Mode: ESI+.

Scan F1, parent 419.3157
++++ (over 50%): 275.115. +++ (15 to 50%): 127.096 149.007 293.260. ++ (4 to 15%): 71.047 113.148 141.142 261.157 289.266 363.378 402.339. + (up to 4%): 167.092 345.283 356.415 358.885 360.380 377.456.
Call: Ion formula C26H43O4+; adduct and structure open. This scan alone may not settle the call. Some main peaks are unassigned, so the spectrum may be mixed. Retention 2512 s.

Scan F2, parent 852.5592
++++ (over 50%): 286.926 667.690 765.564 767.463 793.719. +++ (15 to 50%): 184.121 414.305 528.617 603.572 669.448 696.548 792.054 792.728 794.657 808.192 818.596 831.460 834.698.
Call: Best ion formula, uncertain: C43H83NO13P+. Some main peaks are unassigned, so the spectrum may be mixed. Retention 2522 s.

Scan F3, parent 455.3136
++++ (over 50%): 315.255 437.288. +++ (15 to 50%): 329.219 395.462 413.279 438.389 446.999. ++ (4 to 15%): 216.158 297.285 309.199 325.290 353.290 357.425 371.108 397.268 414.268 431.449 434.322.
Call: Best ion formula, uncertain: C27H44NaO4+. This scan alone may not settle the call. Retention 2524 s.

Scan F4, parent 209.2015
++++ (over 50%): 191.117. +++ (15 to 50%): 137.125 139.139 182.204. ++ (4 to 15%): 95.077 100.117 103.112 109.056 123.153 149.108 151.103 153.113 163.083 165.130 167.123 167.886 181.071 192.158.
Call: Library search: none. No confident formula. Retention 2526 s.

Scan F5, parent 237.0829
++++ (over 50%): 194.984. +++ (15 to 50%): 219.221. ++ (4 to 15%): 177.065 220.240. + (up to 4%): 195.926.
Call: Probably not a sample metabolite as such: calcium adduct ion, CaC8H21O3S+. This scan alone may not settle the call. Retention 2527 s.

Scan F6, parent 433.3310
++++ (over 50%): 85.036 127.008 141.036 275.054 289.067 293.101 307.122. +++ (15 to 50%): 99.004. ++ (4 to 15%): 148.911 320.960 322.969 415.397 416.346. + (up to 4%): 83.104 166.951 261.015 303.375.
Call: Best ion formula, uncertain: C27H45O4+. This scan alone may not settle the call. Some main peaks are unassigned, so the spectrum may be mixed. Retention 2542 s.

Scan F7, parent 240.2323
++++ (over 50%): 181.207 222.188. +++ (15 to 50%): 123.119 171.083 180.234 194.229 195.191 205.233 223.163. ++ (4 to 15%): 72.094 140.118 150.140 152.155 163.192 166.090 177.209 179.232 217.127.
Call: Best ion formula, uncertain: C15H30NO+. This scan alone may not settle the call. Some main peaks are unassigned, so the spectrum may be mixed. Retention 2545 s.

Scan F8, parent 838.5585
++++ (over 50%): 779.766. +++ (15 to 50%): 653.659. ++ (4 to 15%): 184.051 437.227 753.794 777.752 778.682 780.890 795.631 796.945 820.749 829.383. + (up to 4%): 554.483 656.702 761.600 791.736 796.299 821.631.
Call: Best ion formula, uncertain: C46H81NO10P+. Another ion of the same compound would help confirm this. Some main peaks are unassigned, so the spectrum may be mixed. Retention 2546 s.

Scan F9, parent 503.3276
++++ (over 50%): 307.109 [C16H20O4P+] 363.172 [C20H28O4P+] 391.203 [C22H32O4P+]. +++ (15 to 50%): 251.047 [C12H12O4P+] 335.141 [C18H24O4P+]. ++ (4 to 15%): 279.077 447.268. + (up to 4%): 128.953 364.329.
Call: [M+H]+ of C30H47O4P; a weak lead is bis(2,4-ditert-butylphenyl) ethyl phosphate, CCOP(=O)(Oc1ccc(C(C)(C)C)cc1C(C)(C)C)Oc1ccc(C(C)(C)C)cc1C(C)(C)C or something close to it. Class: Organic phosphoric acids and derivatives. Retention 2546 s.
Chance of each structure for C30H47O4P [M+H]+: bis(2,4-ditert-butylphenyl) ethyl phosphate, CCOP(=O)(Oc1ccc(C(C)(C)C)cc1C(C)(C)C)Oc1ccc(C(C)(C)C)cc1C(C)(C)C, p=38%; none of these, p=62%

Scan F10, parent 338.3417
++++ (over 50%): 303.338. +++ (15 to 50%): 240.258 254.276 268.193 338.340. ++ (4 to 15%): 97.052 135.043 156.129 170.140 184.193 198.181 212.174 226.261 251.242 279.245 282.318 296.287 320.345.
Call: Ion formula C22H44NO+; adduct and structure open. This scan alone may not settle the call. Some main peaks are unassigned, so the spectrum may be mixed. Retention 2553 s.

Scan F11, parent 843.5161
++++ (over 50%): 120.966 339.289 [C21H39O3+] 385.274 [C25H37O3+] 407.255 459.248 [C21H41NaO7P+] 505.233. +++ (15 to 50%): 184.074 [C9H12O4+•]. ++ (4 to 15%): 195.003 [C3H9NaO6P+] 361.270 [C21H38NaO3+] 425.269 [C27H37O4+] 487.222 [C25H37NaO6P+] 843.504. + (up to 4%): 265.254 447.278 507.246.
Call: Likely formula C46H77O10P ([M+Na]+, ion C46H77NaO10P+). Retention 2563 s.

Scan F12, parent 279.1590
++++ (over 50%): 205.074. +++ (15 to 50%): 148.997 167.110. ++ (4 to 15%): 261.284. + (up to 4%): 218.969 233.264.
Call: Ion formula C16H23O4+; adduct and structure open. This scan alone may not settle the call. Some main peaks are unassigned, so the spectrum may be mixed. Retention 2571 s.

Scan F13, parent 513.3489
++++ (over 50%): 457.286 [C28H42O3P+ (C4H8 lost)]. +++ (15 to 50%): 513.349 [precursor]. ++ (4 to 15%): 401.224 [C24H34O3P+].
Call: Best ion formula, uncertain: C32H50O3P+. Retention 2571 s.
Chance of each structure for C32H49O3P [M+H]+: CC(C)COp1oc2c(C(C)(C)C)cc(C(C)(C)C)cc2c2cc(C(C)(C)C)cc(C(C)(C)C)c2o1, p=12%; CCCCOp1oc2c(C(C)(C)C)cc(C(C)(C)C)cc2c2cc(C(C)(C)C)cc(C(C)(C)C)c2o1 (in silico), p=8%; CC(C)COp1oc2c(CC(C)C)cc(CC(C)C)cc2c2cc(CC(C)C)cc(CC(C)C)c2o1, p=4%; none of these, p=76%

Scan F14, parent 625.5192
++++ (over 50%): 339.289 625.523. +++ (15 to 50%): 91.054 95.085 105.069 107.085 109.101 119.085 121.101 133.101 135.117 203.180 265.252. ++ (4 to 15%): 93.069 97.101 117.070 131.086 149.132.
Call: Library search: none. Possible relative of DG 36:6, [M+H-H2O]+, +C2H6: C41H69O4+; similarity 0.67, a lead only. Candidate ion formulas, none certain: C41H69O4+ (96% of fragment height). The first would be C41H68O4 as [M+H]+. Assuming C41H69O4+: assigned ions: 339.289 C21H39O3+, 265.252 C18H33O+, 203.180 C15H23+, 149.132 C11H17+, 135.117 C10H15+, 133.101 C10H13+, 131.086 C10H11+, 121.101 C9H13+, 119.085 C9H11+, 117.070 C9H9+, 109.101 C8H13+, 107.085 C8H11+, 105.069 C8H9+, 97.101 C7H13+, 95.085 C7H11+, 93.069 C7H9+, 91.054 C7H7+. Retention 2572 s.

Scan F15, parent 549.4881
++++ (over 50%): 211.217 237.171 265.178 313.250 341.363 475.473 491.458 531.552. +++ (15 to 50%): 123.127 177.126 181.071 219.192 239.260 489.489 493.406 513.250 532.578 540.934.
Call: Ion formula C35H65O4+; adduct and structure open. This scan alone may not settle the call. Retention 2582 s.

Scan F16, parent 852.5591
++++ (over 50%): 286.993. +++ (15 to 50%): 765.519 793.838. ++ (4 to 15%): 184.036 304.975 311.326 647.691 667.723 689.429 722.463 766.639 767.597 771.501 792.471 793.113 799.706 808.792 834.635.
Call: Best ion formula, uncertain: C43H83NO13P+. Another ion of the same compound would help confirm this. Retention 2584 s.

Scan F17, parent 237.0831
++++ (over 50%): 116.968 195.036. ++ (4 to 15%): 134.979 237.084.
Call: Probably not a sample metabolite as such: calcium adduct ion, CaC8H21O3S+. Retention 2590 s.

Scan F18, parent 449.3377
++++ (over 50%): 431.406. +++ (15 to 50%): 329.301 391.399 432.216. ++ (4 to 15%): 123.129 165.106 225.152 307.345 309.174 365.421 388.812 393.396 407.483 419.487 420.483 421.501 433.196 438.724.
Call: Best ion formula, uncertain: C26H45N2O4+. This scan alone may not settle the call. Some main peaks are unassigned, so the spectrum may be mixed. Retention 2598 s.

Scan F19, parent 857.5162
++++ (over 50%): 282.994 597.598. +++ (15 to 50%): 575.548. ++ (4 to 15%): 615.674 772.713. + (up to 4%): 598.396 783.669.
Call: Ion formula C43H79NaO13P+; adduct and structure open. This scan alone may not settle the call. Retention 2599 s.

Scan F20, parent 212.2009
++++ (over 50%): 212.201 [precursor]. + (up to 4%): 94.065 [C6H8N+] 100.112 [C6H14N+] 119.060 123.116 [C9H15+ (C4H11NO lost)] 126.128 [C8H16N+ (C5H10O lost)] 140.144 [C9H18N+ (C4H8O lost)] 141.127 [C9H17O+ (C4H9N lost)] 152.143 [C10H18N+ (C3H8O lost)] 153.139 154.159 [C10H20N+ (C3H6O lost)] 166.122 167.990 194.153 195.092.
Call: Likely formula C13H25NO ([M+H]+, ion C13H26NO+). Retention 2599 s.

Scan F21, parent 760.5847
++++ (over 50%): 184.023 [C7H6NO5+]. +++ (15 to 50%): 619.683. ++ (4 to 15%): 575.578 [C39H75O2+] 742.678. + (up to 4%): 185.033 522.387 743.661.
Call: Likely the lipid PC 34:1 (C42H82NO8P, [M+H]+). Retention 2615 s.

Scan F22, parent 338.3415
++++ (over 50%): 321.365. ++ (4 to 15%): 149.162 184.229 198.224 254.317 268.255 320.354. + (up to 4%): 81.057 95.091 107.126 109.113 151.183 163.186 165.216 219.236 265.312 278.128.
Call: Ion formula C22H44NO+; adduct and structure open. This scan alone may not settle the call. Some main peaks are unassigned, so the spectrum may be mixed. Retention 2617 s.

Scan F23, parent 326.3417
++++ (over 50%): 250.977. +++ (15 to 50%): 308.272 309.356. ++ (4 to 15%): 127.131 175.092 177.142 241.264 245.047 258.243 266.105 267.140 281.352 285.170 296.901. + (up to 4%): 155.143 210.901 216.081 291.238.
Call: Best ion formula, uncertain: C21H44NO+. This scan alone may not settle the call. Some main peaks are unassigned, so the spectrum may be mixed. Retention 2628 s.

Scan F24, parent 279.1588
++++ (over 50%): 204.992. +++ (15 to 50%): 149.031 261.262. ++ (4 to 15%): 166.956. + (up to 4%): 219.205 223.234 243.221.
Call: Ion formula C16H23O4+; adduct and structure open. This scan alone may not settle the call. Some main peaks are unassigned, so the spectrum may be mixed. Retention 2635 s.

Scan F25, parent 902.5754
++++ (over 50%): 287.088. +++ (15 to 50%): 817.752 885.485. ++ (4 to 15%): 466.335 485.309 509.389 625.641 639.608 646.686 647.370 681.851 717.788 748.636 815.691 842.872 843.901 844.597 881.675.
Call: Best ion formula, uncertain: C47H85NO13P+. Another ion of the same compound would help confirm this. Retention 2641 s.

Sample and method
Sample origin: Homo sapiens
MS platform: LTQ Orbitrap Velos
Sample: method: lipidomics LC-MS/MS, positive mode, HSS T3, LTQ Orbitrap Velos; material: primary lung fibroblasts; time: 36 h; treatment: mock infection (no virus)
Study: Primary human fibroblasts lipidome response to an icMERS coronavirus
